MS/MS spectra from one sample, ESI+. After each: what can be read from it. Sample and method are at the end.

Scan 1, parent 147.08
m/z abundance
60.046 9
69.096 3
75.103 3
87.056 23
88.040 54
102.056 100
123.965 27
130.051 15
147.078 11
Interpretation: Not annotated. tR 4.0 min.

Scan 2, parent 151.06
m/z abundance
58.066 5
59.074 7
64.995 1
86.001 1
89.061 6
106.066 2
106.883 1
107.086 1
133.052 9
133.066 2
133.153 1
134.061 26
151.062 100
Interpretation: By mass alone: 89.061 C4H9O2+, 58.066 C3H8N+. Possible markers: 89.061 (polyethylene glycol unit). tR 3.8 min.

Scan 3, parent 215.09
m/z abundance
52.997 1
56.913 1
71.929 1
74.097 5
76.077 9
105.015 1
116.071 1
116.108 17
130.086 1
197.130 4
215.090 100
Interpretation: By mass alone: 76.077 C3H10NO+. tR 4.3 min.

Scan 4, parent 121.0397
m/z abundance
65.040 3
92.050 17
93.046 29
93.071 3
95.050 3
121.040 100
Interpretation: By mass alone: 65.040 C5H5+. tR 3.6 min.

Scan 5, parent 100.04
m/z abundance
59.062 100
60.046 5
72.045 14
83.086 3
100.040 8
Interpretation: By mass alone: 72.045 C3H6NO+, 60.046 C2H6NO+. tR 4.1 min.

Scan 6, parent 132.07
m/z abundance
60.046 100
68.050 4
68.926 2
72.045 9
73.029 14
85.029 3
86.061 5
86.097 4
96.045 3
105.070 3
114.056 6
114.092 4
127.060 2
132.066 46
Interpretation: Unknown. tR 4.2 min.

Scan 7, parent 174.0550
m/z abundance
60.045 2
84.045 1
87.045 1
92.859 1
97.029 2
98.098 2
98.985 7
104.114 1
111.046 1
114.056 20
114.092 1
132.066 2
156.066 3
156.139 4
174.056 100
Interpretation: By mass alone: 97.029 C5H5O2+, 84.045 C4H6NO+, 60.045 C2H6NO+. tR 3.8 min.

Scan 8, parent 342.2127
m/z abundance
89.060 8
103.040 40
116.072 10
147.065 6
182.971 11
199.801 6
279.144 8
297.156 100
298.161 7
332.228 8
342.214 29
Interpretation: By mass alone: 116.072 C5H10NO2+, 103.040 C4H7O3+, 89.060 C4H9O2+. tR 3.9 min.

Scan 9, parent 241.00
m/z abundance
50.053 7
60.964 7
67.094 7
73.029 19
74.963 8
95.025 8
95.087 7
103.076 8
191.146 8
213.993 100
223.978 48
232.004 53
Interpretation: By mass alone: 95.025 C4H3N2O+. tR 4.2 min.

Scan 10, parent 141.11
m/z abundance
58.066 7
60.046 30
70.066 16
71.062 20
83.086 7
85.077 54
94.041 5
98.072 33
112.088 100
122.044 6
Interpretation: No annotation. tR 3.9 min.

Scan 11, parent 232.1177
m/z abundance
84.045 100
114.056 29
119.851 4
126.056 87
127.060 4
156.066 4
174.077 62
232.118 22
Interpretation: By mass alone: 126.056 C6H8NO2+, 114.056 C5H8NO2+, 84.045 C4H6NO+. Possible markers: 84.045 (glutamate or glutamine fragment). tR 3.6 min.

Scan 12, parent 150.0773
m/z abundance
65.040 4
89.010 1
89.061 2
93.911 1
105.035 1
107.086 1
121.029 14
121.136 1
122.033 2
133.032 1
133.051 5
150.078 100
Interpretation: By mass alone: 89.061 C4H9O2+. tR 3.7 min.

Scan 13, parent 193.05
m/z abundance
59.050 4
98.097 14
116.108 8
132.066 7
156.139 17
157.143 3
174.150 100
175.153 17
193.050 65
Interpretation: By mass alone: 132.066 C5H10NO3+. tR 4.0 min.

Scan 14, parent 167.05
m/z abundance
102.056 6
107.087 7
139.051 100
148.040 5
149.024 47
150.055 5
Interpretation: By mass alone: 102.056 C4H8NO2+. tR 3.7 min.

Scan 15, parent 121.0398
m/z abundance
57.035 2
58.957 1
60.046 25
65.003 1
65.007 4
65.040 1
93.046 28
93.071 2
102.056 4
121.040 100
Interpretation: By mass alone: 93.046 C5H5N2+, 60.046 C2H6NO+, 57.035 C3H5O+. tR 3.9 min.

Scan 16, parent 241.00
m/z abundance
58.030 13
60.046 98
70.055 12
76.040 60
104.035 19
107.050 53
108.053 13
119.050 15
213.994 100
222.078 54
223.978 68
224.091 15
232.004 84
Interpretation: Unknown. tR 3.6 min.

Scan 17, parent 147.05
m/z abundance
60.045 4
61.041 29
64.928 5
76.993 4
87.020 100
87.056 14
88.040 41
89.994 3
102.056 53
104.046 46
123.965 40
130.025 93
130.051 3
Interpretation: Unknown. tR 3.8 min.

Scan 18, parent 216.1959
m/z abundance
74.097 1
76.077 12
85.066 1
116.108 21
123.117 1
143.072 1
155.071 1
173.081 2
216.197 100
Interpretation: By mass alone: 116.108 C6H14NO+, 76.077 C3H10NO+. tR 4.0 min.

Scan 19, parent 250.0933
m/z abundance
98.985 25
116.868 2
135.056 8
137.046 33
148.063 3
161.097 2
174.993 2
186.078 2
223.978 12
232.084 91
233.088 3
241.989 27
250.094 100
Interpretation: Unknown. tR 4.2 min.

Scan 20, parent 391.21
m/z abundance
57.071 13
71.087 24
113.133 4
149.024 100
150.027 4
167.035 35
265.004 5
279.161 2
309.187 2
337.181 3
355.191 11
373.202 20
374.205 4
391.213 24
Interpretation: By mass alone: 71.087 C5H11+. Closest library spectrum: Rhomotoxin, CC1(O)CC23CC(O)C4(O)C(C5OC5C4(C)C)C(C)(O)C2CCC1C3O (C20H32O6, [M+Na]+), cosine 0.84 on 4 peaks; too weak to name it. tR 4.2 min.

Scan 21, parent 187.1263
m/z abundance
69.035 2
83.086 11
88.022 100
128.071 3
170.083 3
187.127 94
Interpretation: By mass alone: 83.086 C6H11+. tR 4.2 min.

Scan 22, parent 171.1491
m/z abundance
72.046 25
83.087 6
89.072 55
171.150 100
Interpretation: By mass alone: 89.072 C3H9N2O+, 83.087 C6H11+, 72.046 C3H6NO+. tR 3.8 min.

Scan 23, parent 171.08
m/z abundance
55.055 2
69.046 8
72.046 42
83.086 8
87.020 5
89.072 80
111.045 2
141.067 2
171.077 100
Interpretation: By mass alone: 83.086 C6H11+. tR 3.7 min.

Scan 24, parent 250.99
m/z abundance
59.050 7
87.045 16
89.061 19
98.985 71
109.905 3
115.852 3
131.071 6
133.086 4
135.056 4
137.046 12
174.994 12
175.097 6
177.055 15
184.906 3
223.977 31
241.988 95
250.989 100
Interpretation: Likely inorganic or metal-containing ion. (p = 0.80). tR 3.8 min.

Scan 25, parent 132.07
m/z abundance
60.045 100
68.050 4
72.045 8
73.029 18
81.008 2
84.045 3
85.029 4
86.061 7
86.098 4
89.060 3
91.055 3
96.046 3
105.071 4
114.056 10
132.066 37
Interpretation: Unknown. tR 3.6 min.

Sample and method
Organism or sample type: Paenibacillus_sp
Mass spectrometer: Q Exactive
Study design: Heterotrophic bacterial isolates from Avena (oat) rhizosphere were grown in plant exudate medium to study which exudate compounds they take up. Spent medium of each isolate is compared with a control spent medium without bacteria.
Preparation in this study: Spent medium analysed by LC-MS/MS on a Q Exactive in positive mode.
Method: Q Exactive, positive mode, LC-MS/MS
Treatment: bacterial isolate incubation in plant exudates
Strain: URHA0014
Material: spent medium
Study: Avena isolates exudates uptake
Tags: Avena, isolates, exudates, uptake
MassIVE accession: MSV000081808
